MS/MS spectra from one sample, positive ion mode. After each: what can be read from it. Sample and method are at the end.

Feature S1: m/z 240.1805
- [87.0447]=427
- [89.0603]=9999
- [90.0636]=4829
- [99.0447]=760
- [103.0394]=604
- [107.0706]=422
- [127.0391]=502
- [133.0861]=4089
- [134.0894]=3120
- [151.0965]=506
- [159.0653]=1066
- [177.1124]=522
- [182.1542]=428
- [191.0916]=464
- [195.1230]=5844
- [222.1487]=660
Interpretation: [M+NH4]+ of C10H22O5, probably 3,6,9,12-Tetraoxatetradecan-1-ol, CCOCCOCCOCCOCCO. Class: Organooxygen compounds. Elutes at 1.8 min.
Fragment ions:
- 87.0447: C4H7O2+
- 89.0603: C4H9O2+
- 99.0447: C5H7O2+
- 103.0394: C4H7O3+
- 107.0706: C4H11O3+ (piece *OCCOCCO)
- 151.0965: C6H15O4+ (piece *OCCOCCOCCO)
- 177.1124: C8H17O4+
- 195.1230: C8H19O5+
Possible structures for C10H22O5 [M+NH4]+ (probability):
- 3,6,9,12-Tetraoxatetradecan-1-ol, CCOCCOCCOCCOCCO: 0.73
- something else: 0.27

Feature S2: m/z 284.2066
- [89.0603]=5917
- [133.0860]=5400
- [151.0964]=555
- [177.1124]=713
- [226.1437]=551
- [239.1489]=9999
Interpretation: Tentatively 3,6,9,12,15-Pentaoxaheptadecan-1-ol, CCOCCOCCOCCOCCOCCO (C12H26O6, [M+NH4]+). Class: Organooxygen compounds. Elutes at 1.9 min.
Fragment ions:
- 89.0603: C4H9O2+
- 151.0964: C6H15O4+
- 239.1489: C10H23O6+
Possible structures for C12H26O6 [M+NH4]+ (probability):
- 3,6,9,12,15-Pentaoxaheptadecan-1-ol, CCOCCOCCOCCOCCOCCO: 0.54
- something else: 0.46

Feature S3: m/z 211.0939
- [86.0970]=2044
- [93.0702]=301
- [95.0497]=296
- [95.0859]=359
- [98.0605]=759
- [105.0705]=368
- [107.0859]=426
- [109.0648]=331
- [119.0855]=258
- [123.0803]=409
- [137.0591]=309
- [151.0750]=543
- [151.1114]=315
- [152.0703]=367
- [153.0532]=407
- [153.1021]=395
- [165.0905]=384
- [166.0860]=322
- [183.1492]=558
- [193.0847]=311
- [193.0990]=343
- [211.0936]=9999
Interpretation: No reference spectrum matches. Formula: undetermined. Neutral losses: H2O to 193.0847. Small ions: 95.0859 C7H11+. Elutes at 1.9 min.

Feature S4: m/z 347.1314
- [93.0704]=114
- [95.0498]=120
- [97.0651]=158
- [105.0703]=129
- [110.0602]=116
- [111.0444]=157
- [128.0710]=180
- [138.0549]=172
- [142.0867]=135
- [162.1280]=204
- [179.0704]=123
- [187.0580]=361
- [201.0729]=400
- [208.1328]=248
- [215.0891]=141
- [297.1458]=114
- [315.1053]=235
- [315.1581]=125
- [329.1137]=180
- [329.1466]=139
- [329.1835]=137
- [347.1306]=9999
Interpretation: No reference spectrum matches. Formula: undetermined. Neutral losses: CH4O to 315.1053, C5H8O4 to 215.0891. Small ions: 142.0867 C7H12NO2+, 138.0549 C7H8NO2+, 128.0710 C6H10NO2+, 111.0444 C6H7O2+, 110.0602 C6H8NO+, 105.0703 C8H9+, 97.0651 C6H9O+, 95.0498 C6H7O+, 93.0704 C7H9+. Elutes at 1.9 min.

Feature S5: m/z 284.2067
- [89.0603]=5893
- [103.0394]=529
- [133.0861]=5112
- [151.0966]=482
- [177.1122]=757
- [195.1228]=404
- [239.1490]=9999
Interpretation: Tentatively 3,6,9,12,15-Pentaoxaheptadecan-1-ol, CCOCCOCCOCCOCCOCCO (C12H26O6, [M+NH4]+). Class: Organooxygen compounds. Elutes at 2.0 min.
Fragment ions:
- 89.0603: C4H9O2+
- 103.0394: C4H7O3+
- 151.0966: C6H15O4+
- 195.1228: C8H19O5+
- 239.1490: C10H23O6+
Possible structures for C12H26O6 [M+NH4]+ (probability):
- 3,6,9,12,15-Pentaoxaheptadecan-1-ol, CCOCCOCCOCCOCCOCCO: 0.55
- something else: 0.45

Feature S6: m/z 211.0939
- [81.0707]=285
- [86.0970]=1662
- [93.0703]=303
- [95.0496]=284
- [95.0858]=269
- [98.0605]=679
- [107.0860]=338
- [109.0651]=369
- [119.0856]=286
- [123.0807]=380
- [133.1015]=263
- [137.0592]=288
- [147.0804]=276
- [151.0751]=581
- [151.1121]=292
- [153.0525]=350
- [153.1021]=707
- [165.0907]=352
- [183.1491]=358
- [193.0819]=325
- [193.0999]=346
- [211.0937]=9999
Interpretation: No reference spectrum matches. Formula: undetermined. Small ions: 95.0858 C7H11+. Elutes at 2.0 min.

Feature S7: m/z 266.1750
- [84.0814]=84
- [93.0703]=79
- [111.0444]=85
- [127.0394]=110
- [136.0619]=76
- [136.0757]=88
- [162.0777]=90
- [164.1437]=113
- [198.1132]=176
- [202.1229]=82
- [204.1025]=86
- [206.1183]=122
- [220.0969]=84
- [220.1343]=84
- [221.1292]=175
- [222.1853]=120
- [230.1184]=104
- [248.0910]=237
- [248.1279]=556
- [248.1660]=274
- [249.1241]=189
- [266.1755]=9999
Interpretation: Ion formula C15H24NO3+; adduct and structure open. Elutes at 2.0 min.
Fragment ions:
- 84.0814: C5H10N+
- 93.0703: C7H9+
- 111.0444: C6H7O2+
- 127.0394: C6H7O3+
- 136.0757: C8H10NO+
- 164.1437: C11H18N+
- 198.1132: C10H16NO3+
- 202.1229: C13H16NO+
- 204.1025: C12H14NO2+
- 206.1183: C12H16NO2+
- 220.1343: C13H18NO2+
- 222.1853: C14H24NO+
- 248.1660: C15H22NO2+
- 266.1755: precursor

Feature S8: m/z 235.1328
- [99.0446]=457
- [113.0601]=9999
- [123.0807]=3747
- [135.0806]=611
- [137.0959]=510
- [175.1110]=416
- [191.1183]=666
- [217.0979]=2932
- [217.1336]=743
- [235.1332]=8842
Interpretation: Likely formula C14H18O3 ([M+H]+, ion C14H19O3+). Elutes at 2.0 min.
Fragment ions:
- 99.0446: C5H7O2+
- 113.0601: C6H9O2+
- 235.1332: precursor

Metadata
Source given for the study: environmental samples
Instrument: Q Exactive
Sample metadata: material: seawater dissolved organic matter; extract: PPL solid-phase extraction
Dataset: Environmental Metabolomics from California Redtide April/May 2020
Keywords: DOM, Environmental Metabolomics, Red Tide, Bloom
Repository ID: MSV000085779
